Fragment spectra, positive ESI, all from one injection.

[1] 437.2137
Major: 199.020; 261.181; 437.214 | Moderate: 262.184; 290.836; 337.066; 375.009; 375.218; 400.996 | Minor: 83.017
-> Ion formula probably C21H34NaO8+. Retention 222 s.

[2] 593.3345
Major: 180.101 [C10H14NO2+]; 303.167; 304.174 [C14H26NO6+]; 593.328 [C33H45N4O6+ (precursor)] | Moderate: 300.165; 332.132; 337.098; 468.245 [C26H34N3O5+]; 478.994; 491.031
-> Likely formula C33H44N4O6 ([M+H]+, ion C33H45N4O6+). Class: Tetrapyrroles and derivatives. (p = 0.88). Retention 224 s.
Ranked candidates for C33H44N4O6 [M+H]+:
Urobilinogen, CCC1=C(C)C(Cc2[nH]c(Cc3[nH]c(CC4NC(=O)C(C)=C4CC)c(C)c3CCC(=O)O)c(CCC(=O)O)c2C)NC1=O (0.46)
CCC1=C(C)C(Cc2[nH]c(Cc3[nH]c(CC4NC(=O)C(CC)=C4C)c(C)c3CCC(=O)O)c(CCC(=O)O)c2C)NC1=O (0.04)
none of these (0.50)

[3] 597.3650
Major: 180.100; 303.170; 304.170 [C21H22NO+]; 305.188 | Moderate: 181.102; 306.177; 595.343; 597.368 [C33H49N4O6+ (precursor)] | Minor: 406.001; 420.490
-> [M+H]+ of C33H48N4O6; best candidate, uncertain: Stercobilinogen, CCC1C(=O)NC(Cc2[nH]c(Cc3[nH]c(CC4NC(=O)C(C)C4CC)c(C)c3CCC(=O)O)c(CCC(=O)O)c2C)C1C. Class: Tetrapyrroles and derivatives. (p = 0.52). Retention 226 s.
Ranked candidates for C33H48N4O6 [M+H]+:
Stercobilinogen, CCC1C(=O)NC(Cc2[nH]c(Cc3[nH]c(CC4NC(=O)C(C)C4CC)c(C)c3CCC(=O)O)c(CCC(=O)O)c2C)C1C (0.52)
none of these (0.48)

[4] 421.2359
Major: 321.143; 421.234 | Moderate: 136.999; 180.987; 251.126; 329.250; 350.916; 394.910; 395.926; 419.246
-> Ion formula probably C18H39NaO7P+. This scan alone may not settle the call. Retention 275 s.

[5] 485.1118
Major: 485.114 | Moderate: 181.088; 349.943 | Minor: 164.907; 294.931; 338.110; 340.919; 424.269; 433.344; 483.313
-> Ion formula probably C23H21F3N2NaO3S+. This ion alone may not settle the call. Retention 304 s.

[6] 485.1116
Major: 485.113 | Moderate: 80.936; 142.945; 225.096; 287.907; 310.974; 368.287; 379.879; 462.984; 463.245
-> Ion formula probably C23H21F3N2NaO3S+. This ion alone may not settle the call. Retention 306 s.

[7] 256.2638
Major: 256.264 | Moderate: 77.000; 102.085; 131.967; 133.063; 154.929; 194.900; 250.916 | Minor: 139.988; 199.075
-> Ion formula probably C16H34NO+. This scan alone may not settle the call. Retention 309 s.

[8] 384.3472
Major: 338.342 [C22H44NO+ (loss of CH2O2)]; 339.343 | Moderate: 135.112; 137.051; 139.109; 193.200; 220.211; 262.887; 321.320; 341.362
-> Likely formula C23H45NO3 ([M+H]+, ion C23H46NO3+). This scan alone may not settle the call. (p = 0.77). Retention 329 s.
Ranked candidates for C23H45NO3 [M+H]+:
2-amino-8-oxotricosanoic acid, CCCCCCCCCCCCCCCC(=O)CCCCCC(N)C(=O)O (0.11)
none of these (0.89)

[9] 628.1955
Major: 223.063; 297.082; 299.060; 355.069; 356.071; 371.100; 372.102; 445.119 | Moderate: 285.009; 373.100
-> Likely siloxane background ion. (p = 0.95). Retention 344 s.

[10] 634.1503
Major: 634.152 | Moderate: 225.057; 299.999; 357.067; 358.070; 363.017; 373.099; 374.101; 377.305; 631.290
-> Ion formula probably C27H30NaO16+. What was isolated is the M+1 isotope of that ion. (p = 0.54). Retention 345 s.

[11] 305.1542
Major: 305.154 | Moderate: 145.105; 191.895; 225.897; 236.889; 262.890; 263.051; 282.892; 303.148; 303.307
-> Ion formula probably C16H22ClN4+. This scan alone may not settle the call. Retention 346 s.

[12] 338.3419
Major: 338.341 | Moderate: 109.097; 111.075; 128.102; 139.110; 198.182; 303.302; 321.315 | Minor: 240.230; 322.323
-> A weak lead: FA 22:1 amide, C22H43NO, [M+H]+. Retention 355 s.

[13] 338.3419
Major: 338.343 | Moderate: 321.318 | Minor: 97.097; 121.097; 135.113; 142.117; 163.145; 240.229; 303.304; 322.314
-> Ion formula C22H44NO+; adduct and structure open. Retention 356 s.

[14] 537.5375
Major: 281.297; 282.278 [C18H36NO+]; 299.306 [C18H39N2O+]; 537.537 [C34H69N2O2+ (precursor)] | Moderate: 283.288; 284.283; 300.304; 337.103; 475.279; 489.805
-> Ion formula probably C34H69N2O2+. This scan alone may not settle the call. (p = 0.72). Retention 356 s.
Ranked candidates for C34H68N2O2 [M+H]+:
N-[2-(hexadecanoylamino)ethyl]hexadecanamide, CCCCCCCCCCCCCCCC(=O)NCCNC(=O)CCCCCCCCCCCCCCC (0.25)
2-hexyl-N-[2-(2-hexyldecanoylamino)ethyl]decanamide, CCCCCCCCC(CCCCCC)C(=O)NCCNC(=O)C(CCCCCC)CCCCCCCC (0.03)
none of these (0.72)

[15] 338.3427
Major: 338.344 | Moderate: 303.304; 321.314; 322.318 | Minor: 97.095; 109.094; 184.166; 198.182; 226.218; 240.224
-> Ion formula probably C22H44NO+. Retention 357 s.

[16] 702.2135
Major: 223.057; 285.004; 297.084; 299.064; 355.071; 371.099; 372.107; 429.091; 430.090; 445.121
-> Likely siloxane background ion. (p = 0.95). Retention 365 s.

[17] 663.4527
Major: 495.263 [C30H40O4P+]; 551.331 [C34H48O4P+]; 607.394 [C38H56O4P+ (loss of C4H8)]; 663.450 [C42H64O4P+ (precursor)] | Moderate: 383.142 [C22H24O4P+]; 439.200 [C26H32O4P+]; 496.274; 608.377; 610.393; 661.443
-> Likely formula C42H63O4P ([M+H]+, ion C42H64O4P+). Class: Organic phosphoric acids and derivatives. (p = 0.86). Retention 376 s.
Ranked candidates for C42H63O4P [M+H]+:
Tris(2,4-di-tert-butylphenyl)phosphate, CC(C)(C)c1ccc(OP(=O)(Oc2ccc(C(C)(C)C)cc2C(C)(C)C)Oc2ccc(C(C)(C)C)cc2C(C)(C)C)c(C(C)(C)C)c1 (0.45)
tris(2,5-ditert-butylphenyl) phosphate, CC(C)(C)c1ccc(C(C)(C)C)c(OP(=O)(Oc2cc(C(C)(C)C)ccc2C(C)(C)C)Oc2cc(C(C)(C)C)ccc2C(C)(C)C)c1 (0.03)
none of these (0.52)

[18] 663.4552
Major: 495.265 [C30H40O4P+]; 551.333; 607.389 [C38H56O4P+ (loss of C4H8)]; 608.402; 663.453 [C42H64O4P+ (precursor)] | Moderate: 383.142 [C22H24O4P+]; 439.210; 496.276; 552.335; 609.392
-> [M+H]+ of C42H63O4P; best candidate, uncertain: Tris(2,4-di-tert-butylphenyl)phosphate, CC(C)(C)c1ccc(OP(=O)(Oc2ccc(C(C)(C)C)cc2C(C)(C)C)Oc2ccc(C(C)(C)C)cc2C(C)(C)C)c(C(C)(C)C)c1. Class: Organic phosphoric acids and derivatives. (p = 0.63). Retention 377 s.
Ranked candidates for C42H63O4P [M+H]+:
Tris(2,4-di-tert-butylphenyl)phosphate, CC(C)(C)c1ccc(OP(=O)(Oc2ccc(C(C)(C)C)cc2C(C)(C)C)Oc2ccc(C(C)(C)C)cc2C(C)(C)C)c(C(C)(C)C)c1 (0.63)
tris(2,6-ditert-butylphenyl) phosphate, CC(C)(C)c1cccc(C(C)(C)C)c1OP(=O)(Oc1c(C(C)(C)C)cccc1C(C)(C)C)Oc1c(C(C)(C)C)cccc1C(C)(C)C (0.04)
none of these (0.33)

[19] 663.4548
Major: 495.271; 551.331 [C34H48O4P+]; 607.391 [C38H56O4P+ (loss of C4H8)]; 608.395; 663.457 [C42H64O4P+ (precursor)] | Moderate: 383.150; 384.147; 439.204 [C26H32O4P+]; 496.266; 552.333
-> [M+H]+ of C42H63O4P, probably Tris(2,4-di-tert-butylphenyl)phosphate, CC(C)(C)c1ccc(OP(=O)(Oc2ccc(C(C)(C)C)cc2C(C)(C)C)Oc2ccc(C(C)(C)C)cc2C(C)(C)C)c(C(C)(C)C)c1. Class: Organic phosphoric acids and derivatives. (p = 0.85). Retention 378 s.
Ranked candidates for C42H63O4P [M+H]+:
Tris(2,4-di-tert-butylphenyl)phosphate, CC(C)(C)c1ccc(OP(=O)(Oc2ccc(C(C)(C)C)cc2C(C)(C)C)Oc2ccc(C(C)(C)C)cc2C(C)(C)C)c(C(C)(C)C)c1 (0.85)
none of these (0.15)

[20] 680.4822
Major: 365.134; 495.266 [C30H40O4P+]; 551.338; 607.388 [C38H56O4P+ (loss of C4H11N)]; 608.390 [C37H55NO4P+ (loss of C5H12)]; 663.450 [C42H64O4P+ (loss of NH3)]; 664.452 [C41H63NO4P+ (loss of CH4)] | Moderate: 337.107; 496.273; 552.327 [C33H47NO4P+]
-> Ion formula probably C42H67NO4P+. Class: Organic phosphoric acids and derivatives. This scan alone may not settle the call. (p = 0.84). Retention 379 s.

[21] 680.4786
Major: 337.100; 365.136; 607.388 [C38H56O4P+ (loss of C4H11N)]; 608.392; 663.455 [C42H64O4P+ (loss of NH3)]; 664.458; 665.459 | Moderate: 440.204; 495.267 [C30H40O4P+]; 551.337
-> [M+NH4]+ of C42H63O4P, probably Tris(2,4-di-tert-butylphenyl)phosphate, CC(C)(C)c1ccc(OP(=O)(Oc2ccc(C(C)(C)C)cc2C(C)(C)C)Oc2ccc(C(C)(C)C)cc2C(C)(C)C)c(C(C)(C)C)c1. This scan alone may not settle the call. (p = 0.71). Retention 381 s.
Ranked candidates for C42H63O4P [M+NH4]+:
Tris(2,4-di-tert-butylphenyl)phosphate, CC(C)(C)c1ccc(OP(=O)(Oc2ccc(C(C)(C)C)cc2C(C)(C)C)Oc2ccc(C(C)(C)C)cc2C(C)(C)C)c(C(C)(C)C)c1 (0.71)
none of these (0.29)

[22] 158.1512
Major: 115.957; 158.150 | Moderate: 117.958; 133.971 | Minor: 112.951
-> Likely inorganic or metal-containing ion. (p = 0.80). Retention 404 s.

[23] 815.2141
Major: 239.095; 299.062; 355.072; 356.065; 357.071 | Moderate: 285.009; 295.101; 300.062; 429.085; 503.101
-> Likely siloxane background ion. This scan alone may not settle the call. (p = 0.93). Retention 409 s.

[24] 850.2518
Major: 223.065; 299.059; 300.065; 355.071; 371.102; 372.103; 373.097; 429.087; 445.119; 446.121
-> Likely siloxane background ion. (p = 0.95). Retention 409 s.

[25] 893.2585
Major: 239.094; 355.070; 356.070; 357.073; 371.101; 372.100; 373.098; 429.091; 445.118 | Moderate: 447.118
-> Likely siloxane background ion. This scan alone may not settle the call. (p = 0.93). Retention 410 s.

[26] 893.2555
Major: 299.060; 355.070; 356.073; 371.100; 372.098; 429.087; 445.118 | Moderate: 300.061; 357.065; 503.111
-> Likely siloxane background ion. This scan alone may not settle the call. (p = 0.93). Retention 411 s.

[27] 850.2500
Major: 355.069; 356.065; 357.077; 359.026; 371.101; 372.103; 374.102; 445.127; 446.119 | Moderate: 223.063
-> Likely siloxane background ion. This scan alone may not settle the call. (p = 0.93). Retention 411 s.

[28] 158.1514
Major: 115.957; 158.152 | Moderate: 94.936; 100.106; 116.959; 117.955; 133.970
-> Likely inorganic or metal-containing ion. This scan alone may not settle the call. (p = 0.77). Retention 413 s.

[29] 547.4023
Major: 305.138 [C17H21O5+]; 323.151 | Moderate: 193.011 [C9H5O5+]; 305.105; 306.150; 545.400 | Minor: 211.021 [C9H7O6+]; 304.938; 324.154; 435.278
-> Tentatively Tris(2-ethylhexyl)trimellitate, CCCCC(CC)COC(=O)c1ccc(C(=O)OCC(CC)CCCC)c(C(=O)OCC(CC)CCCC)c1 or a related isomer (C33H54O6, [M+H]+). Class: Benzene and substituted derivatives. (p = 0.56). Retention 429 s.
Ranked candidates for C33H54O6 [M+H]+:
Tris(2-ethylhexyl)trimellitate, CCCCC(CC)COC(=O)c1ccc(C(=O)OCC(CC)CCCC)c(C(=O)OCC(CC)CCCC)c1 (0.40)
trioctyl benzene-1,2,4-tricarboxylate, CCCCCCCCOC(=O)c1ccc(C(=O)OCCCCCCCC)c(C(=O)OCCCCCCCC)c1 (0.18)
tris(2-methylheptyl) benzene-1,2,4-tricarboxylate, CCCCCC(C)COC(=O)c1ccc(C(=O)OCC(C)CCCCC)c(C(=O)OCC(C)CCCCC)c1 (0.13)
none of these (0.29)

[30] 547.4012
Major: 305.137 [C17H21O5+]; 306.145; 323.148 [C17H23O6+] | Moderate: 113.128; 193.012 [C9H5O5+]; 194.016; 324.155 | Minor: 283.895; 298.888; 537.421
-> Likely formula C33H54O6 ([M+H]+, ion C33H55O6+). Class: Benzene and substituted derivatives. (p = 0.94). Retention 430 s.
Ranked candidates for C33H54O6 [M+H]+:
Tris(2-ethylhexyl)trimellitate, CCCCC(CC)COC(=O)c1ccc(C(=O)OCC(CC)CCCC)c(C(=O)OCC(CC)CCCC)c1 (0.30)
trioctyl benzene-1,2,4-tricarboxylate, CCCCCCCCOC(=O)c1ccc(C(=O)OCCCCCCCC)c(C(=O)OCCCCCCCC)c1 (0.14)
tris(6-methylheptyl) benzene-1,2,4-tricarboxylate, CC(C)CCCCCOC(=O)c1ccc(C(=O)OCCCCCC(C)C)c(C(=O)OCCCCCC(C)C)c1 (0.09)
trioctan-2-yl benzene-1,2,4-tricarboxylate, CCCCCCC(C)OC(=O)c1ccc(C(=O)OC(C)CCCCCC)c(C(=O)OC(C)CCCCCC)c1 (0.04)
none of these (0.43)

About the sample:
Sample origin: Homo sapiens
MS platform: maXis
Study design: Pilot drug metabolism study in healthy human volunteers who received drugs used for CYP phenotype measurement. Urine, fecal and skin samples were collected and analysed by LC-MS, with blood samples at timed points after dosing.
Material: urine
Clinical group: healthy
Study: DrugMetabolism
